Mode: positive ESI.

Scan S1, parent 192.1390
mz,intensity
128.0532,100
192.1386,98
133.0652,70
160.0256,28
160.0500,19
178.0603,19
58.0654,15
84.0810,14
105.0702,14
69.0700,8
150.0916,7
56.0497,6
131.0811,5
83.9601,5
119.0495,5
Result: Neutral losses: C3H9N to 133.0652. Peaks explained: 150.0916 C9H12NO+, 133.0652 C9H9O+, 105.0702 C8H9+, 84.0810 C5H10N+, 69.0700 C5H9+, 58.0654 C3H8N+. Composition C12H18NO+; not identified further. It comes off at 828 s.

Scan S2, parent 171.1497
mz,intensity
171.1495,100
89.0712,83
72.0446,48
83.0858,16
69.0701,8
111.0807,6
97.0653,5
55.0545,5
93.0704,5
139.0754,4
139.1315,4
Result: Assigned ions: 89.0712 C3H9N2O+, 72.0446 C3H6NO+. [M+H]+ of C9H18N2O; best candidate, uncertain: 3-Cyclohexyl-1,1-dimethylurea, CN(C)C(=O)NC1CCCCC1. It comes off at 827 s.
Ranked candidates for C9H18N2O [M+H]+: 3-Cyclohexyl-1,1-dimethylurea, CN(C)C(=O)NC1CCCCC1 63% | not listed 37%

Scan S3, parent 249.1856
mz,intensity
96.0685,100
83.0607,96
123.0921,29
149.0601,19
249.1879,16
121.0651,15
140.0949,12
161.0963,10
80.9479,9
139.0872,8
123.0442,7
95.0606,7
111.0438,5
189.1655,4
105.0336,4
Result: Composition C16H25O2+; not identified further. This scan alone may not settle the call. It comes off at 829 s.

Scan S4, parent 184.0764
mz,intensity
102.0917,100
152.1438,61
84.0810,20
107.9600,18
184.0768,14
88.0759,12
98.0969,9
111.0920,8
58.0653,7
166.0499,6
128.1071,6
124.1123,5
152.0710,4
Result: Fragments with one fitting formula: 111.0920 C6H11N2+, 88.0759 C4H10NO+, 58.0653 C3H8N+. Formula: undetermined. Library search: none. It comes off at 828 s.

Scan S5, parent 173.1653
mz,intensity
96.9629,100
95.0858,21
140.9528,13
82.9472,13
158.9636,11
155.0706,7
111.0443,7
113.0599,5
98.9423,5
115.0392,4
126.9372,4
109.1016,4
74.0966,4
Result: Assigned ions: 109.1016 C8H13+, 95.0858 C7H11+, 74.0966 C4H12N+. C9H21N2O+; most likely C9H20N2O as [M+H]+. No structure assigned. Much of the strong signal is not assigned to this ion. It comes off at 830 s.

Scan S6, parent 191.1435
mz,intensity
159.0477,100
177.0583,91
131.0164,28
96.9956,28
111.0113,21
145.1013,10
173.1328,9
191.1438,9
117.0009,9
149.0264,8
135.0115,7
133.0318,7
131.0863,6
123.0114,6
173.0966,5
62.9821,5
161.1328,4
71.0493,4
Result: Assigned ions: 173.1328 C13H17+, 161.1328 C12H17+, 145.1013 C11H13+, 131.0863 C10H11+, 71.0493 C4H7O+. Best ion formula, uncertain: C13H19O+. Much of the strong signal is not assigned to this ion. It comes off at 827 s.

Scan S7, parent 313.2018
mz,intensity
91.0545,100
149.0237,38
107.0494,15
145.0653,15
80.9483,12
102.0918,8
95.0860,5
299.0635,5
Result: Best ion formula, uncertain: C17H29O5+. The call may need more than this one scan. It comes off at 830 s.

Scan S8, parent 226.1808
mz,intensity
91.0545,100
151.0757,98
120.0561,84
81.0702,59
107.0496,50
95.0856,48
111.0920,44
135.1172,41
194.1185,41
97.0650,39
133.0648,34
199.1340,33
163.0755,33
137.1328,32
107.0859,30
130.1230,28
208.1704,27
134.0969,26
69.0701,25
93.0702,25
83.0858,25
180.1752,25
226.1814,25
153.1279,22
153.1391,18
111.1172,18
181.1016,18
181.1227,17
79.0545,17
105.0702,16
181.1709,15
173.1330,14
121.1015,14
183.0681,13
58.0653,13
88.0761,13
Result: Neutral losses: H2O to 208.1704, C2H7N to 181.1227, CH2O2 to 180.1752, C3H9NO2 to 135.1172. Fragments: 107.0496 C7H7O+, 95.0856 C7H11+, 91.0545 C7H7+, 81.0702 C6H9+. C13H24NO2+; most likely C13H23NO2 as [M+H]+. No structure assigned. It comes off at 829 s.

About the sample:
Mass spectrometer: Q Exactive
Preparation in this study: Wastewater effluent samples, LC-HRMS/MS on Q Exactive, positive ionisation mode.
Sample metadata: material: wastewater effluent; method: positive mode LC-MS/MS Q Exactive
Project: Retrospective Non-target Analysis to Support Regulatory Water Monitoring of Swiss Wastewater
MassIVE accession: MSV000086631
